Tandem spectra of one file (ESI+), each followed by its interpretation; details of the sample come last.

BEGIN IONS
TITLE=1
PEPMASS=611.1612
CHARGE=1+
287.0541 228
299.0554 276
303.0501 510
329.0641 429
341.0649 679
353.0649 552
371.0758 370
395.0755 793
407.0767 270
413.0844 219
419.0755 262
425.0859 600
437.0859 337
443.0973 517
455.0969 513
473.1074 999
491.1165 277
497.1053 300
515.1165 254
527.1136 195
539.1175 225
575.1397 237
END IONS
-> Composition C27H31O16+; not identified further. tR 204 s.

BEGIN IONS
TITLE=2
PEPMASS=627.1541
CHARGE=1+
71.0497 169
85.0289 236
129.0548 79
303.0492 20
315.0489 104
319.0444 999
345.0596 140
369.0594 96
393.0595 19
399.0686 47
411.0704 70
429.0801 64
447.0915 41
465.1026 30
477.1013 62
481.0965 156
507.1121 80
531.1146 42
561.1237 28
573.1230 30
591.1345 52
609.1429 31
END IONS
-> Tentatively CC1OC(Oc2c(-c3cc(O)c(O)c(O)c3)oc3cc(OC4OC(CO)C(O)C(O)C4O)cc(O)c3c2=O)C(O)C(O)C1O or a related isomer (C27H30O17, [M+H]+). tR 204 s.
Fragment ions: 71.0497 C4H7O+; 85.0289 C4H5O2+; 129.0548 C6H9O3+; 319.0444 C15H11O8+; 345.0596 C17H13O8+; 369.0594 C19H13O8+; 447.0915 C21H19O11+; 477.1013 C22H21O12+; 481.0965 C21H21O13+; 507.1121 C23H23O13+; 531.1146 C25H23O13+ (loss of C2H8O4); 591.1345 C27H27O15+ (loss of 2 H2O)

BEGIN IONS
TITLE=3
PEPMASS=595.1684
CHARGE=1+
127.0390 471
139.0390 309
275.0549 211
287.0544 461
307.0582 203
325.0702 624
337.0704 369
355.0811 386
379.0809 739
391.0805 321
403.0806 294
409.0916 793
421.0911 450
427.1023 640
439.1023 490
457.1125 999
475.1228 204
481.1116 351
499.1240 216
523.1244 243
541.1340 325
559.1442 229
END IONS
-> Fragments with one fitting formula: 139.0390 C7H7O3+, 127.0390 C6H7O3+. No confident formula. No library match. tR 205 s.

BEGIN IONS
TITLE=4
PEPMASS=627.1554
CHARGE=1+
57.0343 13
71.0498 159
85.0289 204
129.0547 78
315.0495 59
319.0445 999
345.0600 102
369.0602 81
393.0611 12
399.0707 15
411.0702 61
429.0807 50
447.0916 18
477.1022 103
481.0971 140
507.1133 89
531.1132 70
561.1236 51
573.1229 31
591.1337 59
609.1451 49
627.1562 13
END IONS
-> Tentatively CC1OC(Oc2c(-c3cc(O)c(O)c(O)c3)oc3cc(OC4OC(CO)C(O)C(O)C4O)cc(O)c3c2=O)C(O)C(O)C1O or a related isomer (C27H30O17, [M+H]+). Class: Flavonoids. tR 205 s.
Fragment ions: 71.0498 C4H7O+; 85.0289 C4H5O2+; 129.0547 C6H9O3+; 315.0495 C16H11O7+; 319.0445 C15H11O8+; 345.0600 C17H13O8+; 369.0602 C19H13O8+; 429.0807 C21H17O10+; 477.1022 C22H21O12+; 481.0971 C21H21O13+; 507.1133 C23H23O13+; 531.1132 C25H23O13+ (loss of C2H8O4); 561.1236 C26H25O14+ (loss of CH6O3); 591.1337 C27H27O15+ (loss of 2 H2O); 609.1451 C27H29O16+ (loss of H2O); 627.1562 C27H31O17+ precursor

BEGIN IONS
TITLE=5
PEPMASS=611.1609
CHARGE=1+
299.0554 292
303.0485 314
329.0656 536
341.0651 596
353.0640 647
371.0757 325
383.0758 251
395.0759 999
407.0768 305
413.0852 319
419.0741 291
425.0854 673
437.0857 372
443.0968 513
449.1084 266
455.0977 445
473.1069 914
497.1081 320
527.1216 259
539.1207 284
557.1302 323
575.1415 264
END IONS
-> Composition C27H31O16+; not identified further. tR 206 s.
Fragment ions: 299.0554 C16H11O6+; 329.0656 C17H13O7+; 341.0651 C18H13O7+; 371.0757 C19H15O8+; 383.0758 C20H15O8+; 443.0968 C22H19O10+; 449.1084 C21H21O11+; 473.1069 C23H21O11+; 497.1081 C25H21O11+; 557.1302 C27H25O13+ (loss of 3 H2O)

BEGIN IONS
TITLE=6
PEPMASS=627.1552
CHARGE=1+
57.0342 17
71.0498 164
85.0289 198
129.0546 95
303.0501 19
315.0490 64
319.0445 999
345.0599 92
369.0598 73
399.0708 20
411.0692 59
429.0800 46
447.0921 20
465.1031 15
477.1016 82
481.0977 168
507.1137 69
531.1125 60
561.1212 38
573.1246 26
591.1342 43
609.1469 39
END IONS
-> Tentatively CC1OC(Oc2c(-c3cc(O)c(O)c(O)c3)oc3cc(OC4OC(CO)C(O)C(O)C4O)cc(O)c3c2=O)C(O)C(O)C1O or a related isomer (C27H30O17, [M+H]+). tR 206 s.
Fragment ions: 71.0498 C4H7O+; 85.0289 C4H5O2+; 129.0546 C6H9O3+; 315.0490 C16H11O7+; 319.0445 C15H11O8+; 345.0599 C17H13O8+; 369.0598 C19H13O8+; 477.1016 C22H21O12+; 481.0977 C21H21O13+; 507.1137 C23H23O13+; 531.1125 C25H23O13+ (loss of C2H8O4); 591.1342 C27H27O15+ (loss of 2 H2O)

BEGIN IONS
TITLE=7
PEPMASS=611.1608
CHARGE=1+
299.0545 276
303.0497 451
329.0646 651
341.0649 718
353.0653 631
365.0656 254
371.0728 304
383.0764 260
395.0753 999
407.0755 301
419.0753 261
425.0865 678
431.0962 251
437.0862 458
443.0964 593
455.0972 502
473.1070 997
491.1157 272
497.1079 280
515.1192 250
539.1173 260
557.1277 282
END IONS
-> Composition C27H31O16+; not identified further. tR 207 s.
Fragment ions: 299.0545 C16H11O6+; 303.0497 C15H11O7+; 341.0649 C18H13O7+; 353.0653 C19H13O7+; 383.0764 C20H15O8+; 431.0962 C21H19O10+; 443.0964 C22H19O10+; 473.1070 C23H21O11+; 497.1079 C25H21O11+; 515.1192 C25H23O12+ (loss of C2H8O4); 539.1173 C27H23O12+ (loss of H8O4); 557.1277 C27H25O13+ (loss of 3 H2O)

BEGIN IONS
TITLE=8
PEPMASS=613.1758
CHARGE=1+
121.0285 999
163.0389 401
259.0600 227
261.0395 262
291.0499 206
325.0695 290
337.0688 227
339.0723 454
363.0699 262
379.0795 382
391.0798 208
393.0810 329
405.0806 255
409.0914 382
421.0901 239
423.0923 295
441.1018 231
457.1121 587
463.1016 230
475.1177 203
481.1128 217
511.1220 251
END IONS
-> Tentatively O=C(CC(=O)c1c(O)c(C2OC(CO)C(O)C(O)C2O)c(O)c(C2OC(CO)C(O)C(O)C2O)c1O)c1ccc(O)cc1 or a related isomer (C27H32O16, [M+H]+). tR 208 s.
Fragment ions: 121.0285 C7H5O2+; 163.0389 C9H7O3+; 259.0600 C14H11O5+; 261.0395 C13H9O6+; 291.0499 C14H11O7+; 393.0810 C18H17O10+; 405.0806 C19H17O10+; 423.0923 C19H19O11+; 441.1018 C19H21O12+; 463.1016 C25H19O9+; 481.1128 C25H21O10+; 511.1220 C26H23O11+
Structure candidates for C27H32O16 [M+H]+, most likely first: O=C(CC(=O)c1c(O)c(C2OC(CO)C(O)C(O)C2O)c(O)c(C2OC(CO)C(O)C(O)C2O)c1O)c1ccc(O)cc1: 41%; O=C1CC(O)(c2ccc(O)cc2)Oc2c1c(O)c(C1OC(CO)C(O)C(O)C1O)c(O)c2C1OC(CO)C(O)C(O)C1O: 14%; none of these: 45%

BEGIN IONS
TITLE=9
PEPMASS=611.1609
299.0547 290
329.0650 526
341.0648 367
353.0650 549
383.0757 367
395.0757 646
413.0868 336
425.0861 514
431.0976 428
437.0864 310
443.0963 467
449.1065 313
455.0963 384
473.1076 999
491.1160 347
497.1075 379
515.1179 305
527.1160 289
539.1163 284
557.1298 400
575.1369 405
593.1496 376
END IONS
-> Composition C27H31O16+; not identified further. tR 208 s.
Fragment ions: 299.0547 C16H11O6+; 329.0650 C17H13O7+; 341.0648 C18H13O7+; 353.0650 C19H13O7+; 383.0757 C20H15O8+; 413.0868 C21H17O9+; 431.0976 C21H19O10+; 443.0963 C22H19O10+; 449.1065 C21H21O11+; 473.1076 C23H21O11+; 497.1075 C25H21O11+; 515.1179 C25H23O12+ (loss of C2H8O4); 557.1298 C27H25O13+ (loss of 3 H2O); 593.1496 C27H29O15+ (loss of H2O)

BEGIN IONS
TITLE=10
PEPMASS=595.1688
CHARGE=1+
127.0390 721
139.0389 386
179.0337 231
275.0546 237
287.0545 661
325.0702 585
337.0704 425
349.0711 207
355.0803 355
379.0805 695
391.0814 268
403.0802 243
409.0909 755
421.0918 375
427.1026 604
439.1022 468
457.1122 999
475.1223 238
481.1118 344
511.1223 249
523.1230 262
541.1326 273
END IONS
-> Fragments with one fitting formula: 139.0389 C7H7O3+, 127.0390 C6H7O3+. Formula candidates: C28H27N4O11+, score 0.10. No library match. tR 214 s.

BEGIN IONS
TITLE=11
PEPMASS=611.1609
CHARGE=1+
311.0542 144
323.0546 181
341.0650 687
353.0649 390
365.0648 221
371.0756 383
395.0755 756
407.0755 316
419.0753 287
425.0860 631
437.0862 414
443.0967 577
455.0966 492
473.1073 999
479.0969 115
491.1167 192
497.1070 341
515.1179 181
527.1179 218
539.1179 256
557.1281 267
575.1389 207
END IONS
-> Composition C27H31O16+; not identified further. tR 215 s.
Fragment ions: 311.0542 C17H11O6+; 323.0546 C18H11O6+; 341.0650 C18H13O7+; 353.0649 C19H13O7+; 371.0756 C19H15O8+; 443.0967 C22H19O10+; 473.1073 C23H21O11+; 479.0969 C25H19O10+; 497.1070 C25H21O11+; 515.1179 C25H23O12+ (loss of C2H8O4); 527.1179 C26H23O12+ (loss of CH8O4); 539.1179 C27H23O12+ (loss of H8O4); 557.1281 C27H25O13+ (loss of 3 H2O); 575.1389 C27H27O14+ (loss of 2 H2O)

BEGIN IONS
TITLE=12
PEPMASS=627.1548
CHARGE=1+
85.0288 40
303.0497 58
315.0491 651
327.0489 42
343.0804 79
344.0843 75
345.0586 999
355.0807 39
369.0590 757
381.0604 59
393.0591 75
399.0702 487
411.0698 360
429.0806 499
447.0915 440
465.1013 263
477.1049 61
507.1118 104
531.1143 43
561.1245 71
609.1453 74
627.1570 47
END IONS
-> C27H31O17+; most likely C27H30O17 as [M+H]+. No structure assigned. tR 219 s.

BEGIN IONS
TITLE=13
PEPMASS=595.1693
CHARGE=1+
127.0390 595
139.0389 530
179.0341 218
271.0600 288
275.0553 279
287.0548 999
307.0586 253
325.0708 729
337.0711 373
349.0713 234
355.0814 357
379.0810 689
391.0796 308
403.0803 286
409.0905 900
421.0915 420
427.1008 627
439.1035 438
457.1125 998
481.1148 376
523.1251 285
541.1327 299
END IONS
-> Fragments with one fitting formula: 139.0389 C7H7O3+, 127.0390 C6H7O3+. No confident formula. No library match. tR 220 s.

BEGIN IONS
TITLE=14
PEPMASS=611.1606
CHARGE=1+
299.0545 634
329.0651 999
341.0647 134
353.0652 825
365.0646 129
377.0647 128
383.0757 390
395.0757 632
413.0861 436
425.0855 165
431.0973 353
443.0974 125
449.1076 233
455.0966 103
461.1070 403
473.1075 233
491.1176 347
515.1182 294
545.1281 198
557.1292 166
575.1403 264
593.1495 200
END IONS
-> Composition C27H31O16+; not identified further. tR 224 s.
Fragment ions: 299.0545 C16H11O6+; 329.0651 C17H13O7+; 341.0647 C18H13O7+; 353.0652 C19H13O7+; 383.0757 C20H15O8+; 413.0861 C21H17O9+; 431.0973 C21H19O10+; 443.0974 C22H19O10+; 449.1076 C21H21O11+; 461.1070 C22H21O11+; 473.1075 C23H21O11+; 491.1176 C23H23O12+; 515.1182 C25H23O12+ (loss of C2H8O4); 545.1281 C26H25O13+ (loss of CH6O3); 557.1292 C27H25O13+ (loss of 3 H2O); 575.1403 C27H27O14+ (loss of 2 H2O); 593.1495 C27H29O15+ (loss of H2O)

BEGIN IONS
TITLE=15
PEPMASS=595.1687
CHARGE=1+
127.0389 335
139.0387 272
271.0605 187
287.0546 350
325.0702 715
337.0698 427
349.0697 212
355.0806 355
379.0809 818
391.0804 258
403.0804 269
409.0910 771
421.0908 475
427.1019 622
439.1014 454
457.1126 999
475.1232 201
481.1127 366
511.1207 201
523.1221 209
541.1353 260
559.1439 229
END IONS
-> Fragments with one fitting formula: 139.0387 C7H7O3+, 127.0389 C6H7O3+. Formula candidates: C31H28N2NaO9+, score 0.23. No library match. tR 225 s.

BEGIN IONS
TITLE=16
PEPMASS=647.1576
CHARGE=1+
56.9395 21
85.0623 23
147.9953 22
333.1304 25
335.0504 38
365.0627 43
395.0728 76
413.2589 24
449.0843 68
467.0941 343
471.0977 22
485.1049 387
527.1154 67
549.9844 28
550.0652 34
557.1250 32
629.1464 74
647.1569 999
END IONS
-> C28H32NaO16+; most likely C28H32O16 as [M+Na]+. No structure assigned. tR 225 s.
Fragment ions: 333.1304 C16H22NaO6+; 365.0627 C18H14NaO7+; 395.0728 C19H16NaO8+; 449.0843 C22H18NaO9+; 467.0941 C22H20NaO10+; 471.0977 C16H23O16+; 485.1049 C22H22NaO11+; 527.1154 C24H24NaO12+; 557.1250 C25H26NaO13+ (loss of C3H6O3); 629.1464 C28H30NaO15+ (loss of H2O); 647.1569 C28H32NaO16+ precursor
Structure candidates for C28H32O16 [M+Na]+, most likely first: 7-O-glucosylisoscoparin, COc1cc(-c2cc(=O)c3c(O)c(C4OC(CO)C(O)C(O)C4O)c(OC4OC(CO)C(O)C(O)C4O)cc3o2)ccc1O: 10%; Isoscoparin 2''-O-glucoside, COc1cc(-c2cc(=O)c3c(O)c(C4OC(CO)C(O)C(O)C4OC4OC(CO)C(O)C(O)C4O)c(O)cc3o2)ccc1O: 3%; none of these: 87%

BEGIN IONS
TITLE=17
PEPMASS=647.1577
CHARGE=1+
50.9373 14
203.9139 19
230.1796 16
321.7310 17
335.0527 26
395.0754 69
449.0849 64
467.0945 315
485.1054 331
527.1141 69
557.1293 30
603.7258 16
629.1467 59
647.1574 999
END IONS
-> C28H32NaO16+; most likely C28H32O16 as [M+Na]+. No structure assigned. tR 227 s.
Fragment ions: 335.0527 C17H12NaO6+; 395.0754 C21H15O8+; 449.0849 C22H18NaO9+; 467.0945 C22H20NaO10+; 485.1054 C22H22NaO11+; 557.1293 C27H25O13+ (loss of CH7NaO3); 629.1467 C28H30NaO15+ (loss of H2O); 647.1574 C28H32NaO16+ precursor
Structure candidates for C28H32O16 [M+Na]+, most likely first: 7-O-glucosylisoscoparin, COc1cc(-c2cc(=O)c3c(O)c(C4OC(CO)C(O)C(O)C4O)c(OC4OC(CO)C(O)C(O)C4O)cc3o2)ccc1O: 10%; Isoscoparin 2''-O-glucoside, COc1cc(-c2cc(=O)c3c(O)c(C4OC(CO)C(O)C(O)C4OC4OC(CO)C(O)C(O)C4O)c(O)cc3o2)ccc1O: 3%; none of these: 87%

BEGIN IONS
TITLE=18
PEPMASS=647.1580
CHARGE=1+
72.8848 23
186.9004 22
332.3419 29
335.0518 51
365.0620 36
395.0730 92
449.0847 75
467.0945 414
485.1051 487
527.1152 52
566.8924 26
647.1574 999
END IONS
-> C28H32NaO16+; most likely C28H32O16 as [M+Na]+. No structure assigned. tR 229 s.
Fragment ions: 335.0518 C17H12NaO6+; 395.0730 C19H16NaO8+; 449.0847 C22H18NaO9+; 467.0945 C22H20NaO10+; 485.1051 C22H22NaO11+; 527.1152 C24H24NaO12+; 647.1574 C28H32NaO16+ precursor
Structure candidates for C28H32O16 [M+Na]+, most likely first: 7-O-glucosylisoscoparin, COc1cc(-c2cc(=O)c3c(O)c(C4OC(CO)C(O)C(O)C4O)c(OC4OC(CO)C(O)C(O)C4O)cc3o2)ccc1O: 10%; Isoscoparin 2''-O-glucoside, COc1cc(-c2cc(=O)c3c(O)c(C4OC(CO)C(O)C(O)C4OC4OC(CO)C(O)C(O)C4O)c(O)cc3o2)ccc1O: 3%; none of these: 87%

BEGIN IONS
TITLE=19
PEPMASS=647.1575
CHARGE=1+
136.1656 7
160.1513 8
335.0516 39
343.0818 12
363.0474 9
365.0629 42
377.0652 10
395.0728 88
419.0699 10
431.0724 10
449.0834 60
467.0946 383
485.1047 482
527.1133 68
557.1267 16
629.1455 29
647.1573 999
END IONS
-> C28H32NaO16+; most likely C28H32O16 as [M+Na]+. No structure assigned. tR 239 s.
Fragment ions: 335.0516 C17H12NaO6+; 365.0629 C18H14NaO7+; 395.0728 C19H16NaO8+; 449.0834 C22H18NaO9+; 467.0946 C22H20NaO10+; 485.1047 C22H22NaO11+; 647.1573 C28H32NaO16+ precursor
Structure candidates for C28H32O16 [M+Na]+, most likely first: 7-O-glucosylisoscoparin, COc1cc(-c2cc(=O)c3c(O)c(C4OC(CO)C(O)C(O)C4O)c(OC4OC(CO)C(O)C(O)C4O)cc3o2)ccc1O: 10%; Isoscoparin 2''-O-glucoside, COc1cc(-c2cc(=O)c3c(O)c(C4OC(CO)C(O)C(O)C4OC4OC(CO)C(O)C(O)C4O)c(O)cc3o2)ccc1O: 3%; none of these: 87%

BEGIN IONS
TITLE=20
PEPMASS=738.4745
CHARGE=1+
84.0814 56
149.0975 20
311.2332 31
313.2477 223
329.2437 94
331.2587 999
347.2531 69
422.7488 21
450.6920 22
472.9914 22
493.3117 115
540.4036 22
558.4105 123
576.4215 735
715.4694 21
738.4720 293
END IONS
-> Losses from the precursor: C6H10O5 to 576.4215, C6H12O6 to 558.4105. No confident formula. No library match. tR 241 s.

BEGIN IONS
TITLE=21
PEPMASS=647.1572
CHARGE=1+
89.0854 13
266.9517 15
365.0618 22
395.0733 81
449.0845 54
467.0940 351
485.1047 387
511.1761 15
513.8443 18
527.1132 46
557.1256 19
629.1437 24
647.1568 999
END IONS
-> C28H32NaO16+; most likely C28H32O16 as [M+Na]+. No structure assigned. tR 241 s.
Fragment ions: 395.0733 C19H16NaO8+; 449.0845 C22H18NaO9+; 467.0940 C22H20NaO10+; 485.1047 C22H22NaO11+; 557.1256 C25H26NaO13+ (loss of C3H6O3); 647.1568 C28H32NaO16+ precursor
Structure candidates for C28H32O16 [M+Na]+, most likely first: 7-O-glucosylisoscoparin, COc1cc(-c2cc(=O)c3c(O)c(C4OC(CO)C(O)C(O)C4O)c(OC4OC(CO)C(O)C(O)C4O)cc3o2)ccc1O: 10%; Isoscoparin 2''-O-glucoside, COc1cc(-c2cc(=O)c3c(O)c(C4OC(CO)C(O)C(O)C4OC4OC(CO)C(O)C(O)C4O)c(O)cc3o2)ccc1O: 3%; none of these: 87%

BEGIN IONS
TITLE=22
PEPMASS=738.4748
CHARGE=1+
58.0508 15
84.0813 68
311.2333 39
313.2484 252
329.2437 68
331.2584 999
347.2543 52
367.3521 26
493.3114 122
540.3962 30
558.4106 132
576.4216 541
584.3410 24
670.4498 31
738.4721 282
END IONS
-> Losses from the precursor: C6H10O5 to 576.4216, C6H12O6 to 558.4106. No confident formula. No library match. tR 243 s.

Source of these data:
Sample origin: Iris sibirica
Acquired on: Orbitrap Fusion
Sample: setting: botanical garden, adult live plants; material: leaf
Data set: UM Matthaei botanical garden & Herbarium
